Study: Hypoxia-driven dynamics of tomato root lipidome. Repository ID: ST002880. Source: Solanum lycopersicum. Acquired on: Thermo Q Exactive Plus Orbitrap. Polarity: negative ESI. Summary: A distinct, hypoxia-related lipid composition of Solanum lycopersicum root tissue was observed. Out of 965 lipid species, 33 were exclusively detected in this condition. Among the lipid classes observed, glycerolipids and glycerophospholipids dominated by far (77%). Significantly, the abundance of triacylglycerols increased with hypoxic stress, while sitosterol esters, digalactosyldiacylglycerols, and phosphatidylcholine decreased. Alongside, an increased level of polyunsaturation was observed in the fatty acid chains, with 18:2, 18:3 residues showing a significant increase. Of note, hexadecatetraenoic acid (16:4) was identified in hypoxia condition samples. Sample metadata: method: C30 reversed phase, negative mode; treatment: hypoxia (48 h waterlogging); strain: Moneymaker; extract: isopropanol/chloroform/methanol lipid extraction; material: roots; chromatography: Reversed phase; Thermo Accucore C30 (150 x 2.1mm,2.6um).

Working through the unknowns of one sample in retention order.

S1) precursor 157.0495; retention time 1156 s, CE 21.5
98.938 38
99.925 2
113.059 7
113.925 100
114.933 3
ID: Likely inorganic or metal-containing ion. Confidence 0.80. The spectrum may be mixed.

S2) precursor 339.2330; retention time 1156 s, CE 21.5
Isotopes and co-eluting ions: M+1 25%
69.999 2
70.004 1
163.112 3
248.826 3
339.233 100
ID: The ion is C23H31O2-. A better scan would help confirm this.

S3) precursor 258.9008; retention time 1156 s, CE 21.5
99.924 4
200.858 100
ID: Likely inorganic or metal-containing ion. A better scan would help confirm this. Confidence 0.78.

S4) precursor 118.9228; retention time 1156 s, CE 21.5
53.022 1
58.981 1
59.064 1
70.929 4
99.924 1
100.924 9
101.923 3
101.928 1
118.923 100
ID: Likely inorganic or metal-containing ion. Confidence 0.80. The spectrum may be mixed.

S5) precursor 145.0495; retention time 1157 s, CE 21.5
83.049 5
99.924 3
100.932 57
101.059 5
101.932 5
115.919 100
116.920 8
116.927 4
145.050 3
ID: Likely inorganic or metal-containing ion. Confidence 0.80. The spectrum may be mixed.

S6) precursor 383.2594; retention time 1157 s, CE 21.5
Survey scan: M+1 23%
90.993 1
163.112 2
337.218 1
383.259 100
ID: Tentative composition C25H35O3-.

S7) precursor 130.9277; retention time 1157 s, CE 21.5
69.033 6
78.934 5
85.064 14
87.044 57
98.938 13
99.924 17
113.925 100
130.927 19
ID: Likely inorganic or metal-containing ion. Confidence 0.80. The spectrum may be mixed.

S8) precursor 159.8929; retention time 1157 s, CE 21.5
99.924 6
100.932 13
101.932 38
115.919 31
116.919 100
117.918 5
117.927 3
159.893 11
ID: Likely inorganic or metal-containing ion. Confidence 0.80. The spectrum may be mixed.
